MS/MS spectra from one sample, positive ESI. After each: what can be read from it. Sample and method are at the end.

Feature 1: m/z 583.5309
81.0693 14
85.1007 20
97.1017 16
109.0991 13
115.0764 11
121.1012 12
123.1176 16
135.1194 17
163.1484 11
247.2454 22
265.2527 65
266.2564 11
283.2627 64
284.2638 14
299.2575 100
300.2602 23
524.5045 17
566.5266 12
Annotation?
Tentative composition C36H71O5+. A better scan would help confirm this. RT = 8.5 min.
Structure candidates for C36H70O5 [M+H]+, most likely first: 12-(12-hydroxyoctadecanoyloxy)octadecanoic acid, CCCCCCC(O)CCCCCCCCCCC(=O)OC(CCCCCC)CCCCCCCCCCC(=O)O, p=0.05; 2-(2-hexadecanoyloxyethoxy)ethyl hexadecanoate, CCCCCCCCCCCCCCCC(=O)OCCOCCOC(=O)CCCCCCCCCCCCCCC, p=0.03; 2-(12-hydroxyoctadecanoyloxy)octadecanoic acid, CCCCCCCCCCCCCCCCC(OC(=O)CCCCCCCCCCC(O)CCCCCC)C(=O)O, p=0.03; 12-(7-hydroxyoctadecanoyloxy)octadecanoic acid, CCCCCCCCCCCC(O)CCCCCC(=O)OC(CCCCCC)CCCCCCCCCCC(=O)O, p=0.03; something else, p=0.86
Peak assignments: 81.0693: C6H9+; 85.1007: C6H13+; 97.1017: C7H13+; 121.1012: C9H13+; 123.1176: C9H15+; 163.1484: C12H19+; 265.2527: C18H33O+; 283.2627: C18H35O2+; 299.2575: C18H35O3+

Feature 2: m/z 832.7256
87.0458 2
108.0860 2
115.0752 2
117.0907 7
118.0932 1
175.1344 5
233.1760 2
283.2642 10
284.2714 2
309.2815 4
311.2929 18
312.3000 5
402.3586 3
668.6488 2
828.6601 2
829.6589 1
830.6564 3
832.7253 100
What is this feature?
Fragments with one fitting formula: 117.0907 C6H13O2+, 115.0752 C6H11O2+. RT = 8.5 min

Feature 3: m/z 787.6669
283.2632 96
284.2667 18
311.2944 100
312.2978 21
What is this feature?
Tentatively CCCCCCCCCCCCCCCCCC(=O)OCCOCCOCCOCCOCCOCCOC(=O)CCCCCCCCCCCCCCC or a related isomer (C46H90O9, [M+H]+). RT = 8.6 min.
Structure candidates for C46H90O9 [M+H]+, most likely first: CCCCCCCCCCCCCCCCCC(=O)OCCOCCOCCOCCOCCOCCOC(=O)CCCCCCCCCCCCCCC, p=0.65; something else, p=0.35
Peak assignments: 283.2632: C18H35O2+; 311.2944: C20H39O2+

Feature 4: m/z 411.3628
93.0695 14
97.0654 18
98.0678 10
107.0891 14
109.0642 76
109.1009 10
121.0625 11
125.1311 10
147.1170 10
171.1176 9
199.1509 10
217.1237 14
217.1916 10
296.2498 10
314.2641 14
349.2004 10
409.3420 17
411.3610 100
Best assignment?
Tentative composition C29H47O+. A better scan would help confirm this. RT = 8.7 min

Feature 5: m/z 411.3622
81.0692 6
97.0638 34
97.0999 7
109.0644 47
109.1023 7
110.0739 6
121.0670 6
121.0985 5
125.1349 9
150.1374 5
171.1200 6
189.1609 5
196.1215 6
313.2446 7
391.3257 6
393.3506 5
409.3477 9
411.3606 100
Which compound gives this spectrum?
Likely formula C29H46O ([M+H]+, ion C29H47O+). Likely class: Steroids and steroid derivatives. RT = 8.7 min.
Structure candidates for C29H46O [M+H]+, most likely first: Stigmasta-4,22-dien-3-one, CCC(C=CC(C)C1CCC2C3CCC4=CC(=O)CCC4(C)C3CCC12C)C(C)C, p=0.14; C=C(CCC(C)C1CCC2C3CCC4=CC(=O)CCC4(C)C3CCC12C)C(C)(C)C, p=0.07; CC=C(CCC(C)C1CCC2C3CCC4=CC(=O)CCC4(C)C3CCC12C)C(C)C, p=0.05; C=C(CCC(C)C1CCC2C3CCC4=CC(=O)CCC4(C)C3CCC12C)C(C)CC, p=0.04; Stigmasta-4,25-dien-3-one, C=C(C)C(CC)CCC(C)C1CCC2C3CCC4=CC(=O)CCC4(C)C3CCC12C, p=0.04; something else, p=0.66
Peak assignments: 81.0692: C6H9+; 97.0638: C6H9O+; 109.0644: C7H9O+; 393.3506: C29H45+ loss of H2O; 411.3606: C29H47O+ (precursor)

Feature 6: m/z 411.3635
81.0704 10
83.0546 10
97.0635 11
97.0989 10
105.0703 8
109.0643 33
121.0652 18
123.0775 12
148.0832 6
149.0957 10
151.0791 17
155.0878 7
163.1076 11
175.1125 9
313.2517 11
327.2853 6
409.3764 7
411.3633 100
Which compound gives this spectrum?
Tentative composition C29H47O+. A better scan would help confirm this. RT = 8.7 min

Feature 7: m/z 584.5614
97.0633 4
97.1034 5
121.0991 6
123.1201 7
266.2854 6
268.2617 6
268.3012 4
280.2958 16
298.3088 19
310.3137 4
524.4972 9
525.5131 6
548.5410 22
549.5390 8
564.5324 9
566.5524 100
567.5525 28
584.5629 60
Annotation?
Ion formula C36H74NO4+; adduct and structure open. A better scan would help confirm this. RT = 8.8 min

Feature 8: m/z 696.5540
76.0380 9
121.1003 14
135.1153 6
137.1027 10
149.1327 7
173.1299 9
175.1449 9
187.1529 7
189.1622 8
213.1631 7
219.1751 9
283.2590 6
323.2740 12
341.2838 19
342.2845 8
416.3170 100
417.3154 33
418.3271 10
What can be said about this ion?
Tentative composition C44H74NO5+. A better scan would help confirm this. RT = 8.8 min

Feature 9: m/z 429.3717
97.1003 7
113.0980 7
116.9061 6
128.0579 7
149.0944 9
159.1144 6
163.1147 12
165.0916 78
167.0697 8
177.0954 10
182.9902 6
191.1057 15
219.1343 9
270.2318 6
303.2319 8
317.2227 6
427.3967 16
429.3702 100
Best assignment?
Tentative composition C29H49O2+. RT = 8.9 min.
Peak assignments: 97.1003: C7H13+; 165.0916: C10H13O2+; 191.1057: C12H15O2+; 303.2319: C20H31O2+; 429.3702: C29H49O2+ (precursor)

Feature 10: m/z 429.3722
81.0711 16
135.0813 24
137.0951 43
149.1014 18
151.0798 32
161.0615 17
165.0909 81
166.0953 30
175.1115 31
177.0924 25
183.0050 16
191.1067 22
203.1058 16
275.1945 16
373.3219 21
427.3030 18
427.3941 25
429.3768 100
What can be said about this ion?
Fragments with one fitting formula: 165.0909 C10H13O2+. RT = 8.9 min

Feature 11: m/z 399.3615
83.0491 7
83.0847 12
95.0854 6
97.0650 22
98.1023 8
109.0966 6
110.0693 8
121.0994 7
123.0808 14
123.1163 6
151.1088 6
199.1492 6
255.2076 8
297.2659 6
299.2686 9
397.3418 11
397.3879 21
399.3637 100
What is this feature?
Tentative composition C28H47O+. RT = 8.9 min

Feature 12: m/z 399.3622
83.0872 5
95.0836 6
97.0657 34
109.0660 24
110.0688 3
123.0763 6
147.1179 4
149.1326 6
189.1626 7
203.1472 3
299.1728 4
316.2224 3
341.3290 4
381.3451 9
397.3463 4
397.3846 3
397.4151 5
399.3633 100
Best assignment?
Likely formula C28H46O ([M+H]+, ion C28H47O+). RT = 8.9 min

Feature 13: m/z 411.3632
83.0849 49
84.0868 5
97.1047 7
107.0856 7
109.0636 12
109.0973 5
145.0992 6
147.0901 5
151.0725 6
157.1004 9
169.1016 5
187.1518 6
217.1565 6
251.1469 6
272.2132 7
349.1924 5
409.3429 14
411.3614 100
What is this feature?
Tentative composition C29H47O+. A better scan would help confirm this. RT = 9.0 min

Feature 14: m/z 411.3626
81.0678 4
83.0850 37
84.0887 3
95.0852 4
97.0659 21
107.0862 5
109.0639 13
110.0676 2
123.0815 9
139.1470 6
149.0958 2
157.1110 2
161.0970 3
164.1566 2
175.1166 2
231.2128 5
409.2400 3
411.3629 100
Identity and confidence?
Tentative composition C29H47O+. A better scan would help confirm this. RT = 9.0 min.
Structure candidates for C29H46O [M+H]+, most likely first: Stigmasta-4,22-dien-3-one, CCC(C=CC(C)C1CCC2C3CCC4=CC(=O)CCC4(C)C3CCC12C)C(C)C, p=0.17; C=C(CCC(C)C1CCC2C3CCC4=CC(=O)CCC4(C)C3CCC12C)C(C)(C)C, p=0.04; CCC(=CCC(C)C)C(C)C1CCC2C3CCC4=CC(=O)CCC4(C)C3CCC12C, p=0.04; C=C(C)C(C)(C)CCC(C)C1CCC2C3CCC4=CC(=O)CCC4(C)C3CCC12C, p=0.03; something else, p=0.72
Peak assignments: 83.0850: C6H11+; 95.0852: C7H11+; 107.0862: C8H11+; 109.0639: C7H9O+; 139.1470: C10H19+; 149.0958: C10H13O+

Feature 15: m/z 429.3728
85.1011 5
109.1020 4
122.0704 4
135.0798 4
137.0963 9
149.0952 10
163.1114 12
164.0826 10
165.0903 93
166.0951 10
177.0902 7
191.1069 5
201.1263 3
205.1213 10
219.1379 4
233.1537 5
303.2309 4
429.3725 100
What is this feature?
Likely formula C29H48O2 ([M+H]+, ion C29H49O2+). Likely class: Prenol lipids. RT = 9.1 min.
Structure candidates for C29H48O2 [M+H]+, most likely first: C=C(C)CCCC(C)CCCC(C)CCCC1(C)CCc2c(C)c(O)c(C)c(C)c2O1, p=0.30; Cc1c(C)c2c(c(C)c1O)CCC(C)(CCCC(C)CCCC(C)CCC1CC1C)O2, p=0.05; C=C(C)C(CCC(C)CCCC(C)C)CCC1(C)CCc2c(C)c(O)c(C)c(C)c2O1, p=0.04; something else, p=0.61
Peak assignments: 85.1011: C6H13+; 109.1020: C8H13+; 135.0798: C9H11O+; 137.0963: C9H13O+; 149.0952: C10H13O+; 163.1114: C11H15O+; 164.0826: C10H12O2+•; 165.0903: C10H13O2+; 177.0902: C11H13O2+; 191.1069: C12H15O2+; 205.1213: C13H17O2+; 219.1379: C14H19O2+; 233.1537: C15H21O2+; 303.2309: C20H31O2+; 429.3725: C29H49O2+ (precursor)

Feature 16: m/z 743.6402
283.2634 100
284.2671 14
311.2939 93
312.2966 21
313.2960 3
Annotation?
Tentative composition C44H87O8+. RT = 9.1 min.
Structure candidates for C44H86O8 [M+H]+, most likely first: CCCCCCCCCCCCCCCCCC(=O)OCCOCCOCCOCCOCCOC(=O)CCCCCCCCCCCCCCC, p=0.45; something else, p=0.55
Peak assignments: 283.2634: C18H35O2+; 311.2939: C20H39O2+

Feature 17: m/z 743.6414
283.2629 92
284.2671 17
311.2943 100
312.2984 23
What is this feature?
Tentative composition C44H87O8+. RT = 9.1 min.
Structure candidates for C44H86O8 [M+H]+, most likely first: CCCCCCCCCCCCCCCCCC(=O)OCCOCCOCCOCCOCCOC(=O)CCCCCCCCCCCCCCC, p=0.45; something else, p=0.55
Peak assignments: 283.2629: C18H35O2+; 311.2943: C20H39O2+

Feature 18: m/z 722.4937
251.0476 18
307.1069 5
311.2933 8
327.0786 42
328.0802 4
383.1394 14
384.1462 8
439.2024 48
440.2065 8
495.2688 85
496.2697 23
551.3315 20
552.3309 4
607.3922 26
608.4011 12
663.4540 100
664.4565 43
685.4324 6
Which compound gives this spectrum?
Tentative composition C44H69NO5P+. RT = 9.2 min.
Peak assignments: 311.2933: C20H39O2+; 327.0786: C18H16O4P+; 383.1394: C22H24O4P+; 439.2024: C26H32O4P+; 607.3922: C38H56O4P+; 663.4540: C42H64O4P+ loss of C2H5NO

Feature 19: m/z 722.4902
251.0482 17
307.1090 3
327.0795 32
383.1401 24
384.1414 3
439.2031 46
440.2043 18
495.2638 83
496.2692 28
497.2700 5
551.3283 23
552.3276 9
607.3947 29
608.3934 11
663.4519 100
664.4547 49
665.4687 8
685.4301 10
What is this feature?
Tentative composition C44H69NO5P+. RT = 9.3 min.
Peak assignments: 383.1401: C22H24O4P+; 439.2031: C26H32O4P+; 495.2638: C30H40O4P+; 551.3283: C34H48O4P+; 663.4519: C42H64O4P+ loss of C2H5NO; 665.4687: C42H66O4P+ loss of C2H3NO

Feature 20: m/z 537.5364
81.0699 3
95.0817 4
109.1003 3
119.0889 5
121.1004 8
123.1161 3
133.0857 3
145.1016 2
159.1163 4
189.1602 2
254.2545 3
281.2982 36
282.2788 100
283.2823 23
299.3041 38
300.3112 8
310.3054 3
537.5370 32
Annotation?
Tentatively N-[2-(hexadecanoylamino)ethyl]hexadecanamide, CCCCCCCCCCCCCCCC(=O)NCCNC(=O)CCCCCCCCCCCCCCC or a related isomer (C34H68N2O2, [M+H]+). Likely class: Fatty Acyls. A better scan would help confirm this. RT = 9.3 min.
Structure candidates for C34H68N2O2 [M+H]+, most likely first: N-[2-(hexadecanoylamino)ethyl]hexadecanamide, CCCCCCCCCCCCCCCC(=O)NCCNC(=O)CCCCCCCCCCCCCCC, p=0.62; something else, p=0.38
Peak assignments: 121.1004: C9H13+; 282.2788: C18H36NO+; 537.5370: C34H69N2O2+ (precursor)

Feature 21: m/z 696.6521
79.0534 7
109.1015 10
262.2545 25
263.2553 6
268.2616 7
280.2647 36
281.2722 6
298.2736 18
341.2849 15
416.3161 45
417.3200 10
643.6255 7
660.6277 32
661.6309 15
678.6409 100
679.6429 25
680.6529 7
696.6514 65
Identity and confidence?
Ion formula C43H86NO5+; adduct and structure open. A better scan would help confirm this. RT = 9.4 min

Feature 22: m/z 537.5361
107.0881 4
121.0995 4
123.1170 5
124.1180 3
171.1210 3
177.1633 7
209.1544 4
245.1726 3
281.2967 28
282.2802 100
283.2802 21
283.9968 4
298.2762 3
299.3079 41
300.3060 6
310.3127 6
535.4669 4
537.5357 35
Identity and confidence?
Ion formula C34H69N2O2+; adduct and structure open. A better scan would help confirm this. RT = 9.4 min

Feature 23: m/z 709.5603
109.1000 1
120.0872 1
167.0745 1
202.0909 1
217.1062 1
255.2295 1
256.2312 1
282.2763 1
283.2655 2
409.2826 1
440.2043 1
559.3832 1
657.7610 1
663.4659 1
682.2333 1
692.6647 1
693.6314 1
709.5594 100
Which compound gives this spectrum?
Tentative composition C42H77O8+. RT = 9.4 min

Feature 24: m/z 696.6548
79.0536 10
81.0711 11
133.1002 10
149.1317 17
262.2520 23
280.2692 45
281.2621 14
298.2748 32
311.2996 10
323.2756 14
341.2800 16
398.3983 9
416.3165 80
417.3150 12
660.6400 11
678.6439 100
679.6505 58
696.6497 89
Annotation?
Neutral losses: H2O to 678.6439. Fragments with one fitting formula: 79.0536 C6H7+. RT = 9.4 min

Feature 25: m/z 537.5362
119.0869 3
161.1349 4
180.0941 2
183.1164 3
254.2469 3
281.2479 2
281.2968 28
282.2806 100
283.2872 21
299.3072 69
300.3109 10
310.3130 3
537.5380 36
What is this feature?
Ion formula C34H69N2O2+; adduct and structure open. A better scan would help confirm this. RT = 9.4 min

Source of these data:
Species: Homo sapiens
MS platform: maXis
Study design: Human fecal swab extracts from a citizen-science cohort were profiled by untargeted LC-MS/MS to explore the stool metabolome. Samples were chosen to contrast antibiotic use history and the number of different plants eaten per week. Swab and solvent blanks were run alongside the samples.
This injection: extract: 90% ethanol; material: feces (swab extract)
Study: AMG 500 09202016
Keywords: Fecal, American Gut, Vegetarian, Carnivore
